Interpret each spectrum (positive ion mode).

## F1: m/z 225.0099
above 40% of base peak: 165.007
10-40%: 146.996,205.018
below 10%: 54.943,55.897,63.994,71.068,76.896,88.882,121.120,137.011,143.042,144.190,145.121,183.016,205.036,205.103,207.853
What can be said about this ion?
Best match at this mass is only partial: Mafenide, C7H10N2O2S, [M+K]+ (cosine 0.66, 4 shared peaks). RT 3.9 min.

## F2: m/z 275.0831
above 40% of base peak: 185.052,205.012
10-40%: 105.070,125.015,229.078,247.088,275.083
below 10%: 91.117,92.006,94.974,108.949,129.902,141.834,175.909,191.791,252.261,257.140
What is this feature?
Mass differences fit CO to 247.088, CH2O2 to 229.078. Fragments with one fitting formula: 105.070 C8H9+. RT 7.4 min.

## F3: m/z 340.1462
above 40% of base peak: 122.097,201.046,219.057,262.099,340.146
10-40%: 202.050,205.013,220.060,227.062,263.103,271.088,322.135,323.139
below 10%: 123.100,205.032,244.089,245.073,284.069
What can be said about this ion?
Mass differences fit H2O to 322.135, C6H6 to 262.099. Candidate ion formulas, none certain: C20H23NO2P+ (score 0.51, explains 61%); C21H23ClNO+ (score 0.49, explains 63%). If right, neutral C20H22NO2P, [M+H]+. Assuming C20H23NO2P+: fragment formulas: 271.088 C16H16O2P+, 262.099 C14H17NO2P+, 245.073 C14H14O2P+, 219.057 C12H12O2P+. RT 9.0 min.

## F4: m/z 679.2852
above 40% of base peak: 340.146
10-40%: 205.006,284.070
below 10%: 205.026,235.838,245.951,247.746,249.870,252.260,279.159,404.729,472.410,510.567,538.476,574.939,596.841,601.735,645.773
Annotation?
The ion at 340.146 would be the monomer if this is a proton-bound dimer. Candidate ion formulas, none certain: C36H43N2O11+ (score 0.09, explains 42%). RT 9.1 min.

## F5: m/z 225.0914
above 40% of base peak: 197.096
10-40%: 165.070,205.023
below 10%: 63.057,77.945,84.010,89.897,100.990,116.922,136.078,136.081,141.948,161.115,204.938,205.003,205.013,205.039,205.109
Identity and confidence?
Mass differences fit CO to 197.096, C2H4O2 to 165.070. RT 15.4 min.

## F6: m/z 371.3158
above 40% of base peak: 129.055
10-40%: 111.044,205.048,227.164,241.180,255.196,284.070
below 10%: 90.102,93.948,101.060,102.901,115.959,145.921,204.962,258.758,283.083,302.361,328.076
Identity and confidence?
Fragments with one fitting formula: 129.055 C6H9O3+, 111.044 C6H7O2+. RT 20.8 min.

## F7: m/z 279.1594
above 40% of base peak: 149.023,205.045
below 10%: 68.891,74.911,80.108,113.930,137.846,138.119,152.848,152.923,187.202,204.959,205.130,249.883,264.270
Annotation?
Ion C16H23O4+, likely [M+H]+ of C16H22O4; structure open. Class: Benzene and substituted derivatives. This scan alone may not settle the call. (p = 0.87). RT 23.1 min.
Chance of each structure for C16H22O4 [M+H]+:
Dibutyl phthalate, CCCCOC(=O)c1ccccc1C(=O)OCCCC, p=0.25
Diisobutyl phthalate, CC(C)COC(=O)c1ccccc1C(=O)OCC(C)C, p=0.08
di-sec-butyl phthalate, CCC(C)OC(=O)c1ccccc1C(=O)OC(C)CC, p=0.03
MEHP, CCCCC(CC)COC(=O)c1ccccc1C(=O)O, p=0.03
none of these, p=0.61

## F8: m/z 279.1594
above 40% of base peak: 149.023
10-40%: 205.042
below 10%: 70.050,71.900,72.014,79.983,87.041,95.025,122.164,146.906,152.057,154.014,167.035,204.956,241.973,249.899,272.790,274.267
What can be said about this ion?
Ion formula probably C16H23O4+. Class: Benzene and substituted derivatives. This scan alone may not settle the call. (p = 0.70). RT 23.6 min.
Peak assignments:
m/z 167.035 C8H7O4+

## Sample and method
Species: Chlorella sorokiniana
MS platform: LTQ Orbitrap
Study design: Chlorella sorokiniana cultures were extracted with different organic solvents to compare the metabolites recovered. The design compares extraction solvents with two replicate extractions each.
Sample metadata: material: culture; extract: ethyl acetate
Title: Thesis - Chapter 3: Extraction Solvent
Keywords: Microalgae
Repository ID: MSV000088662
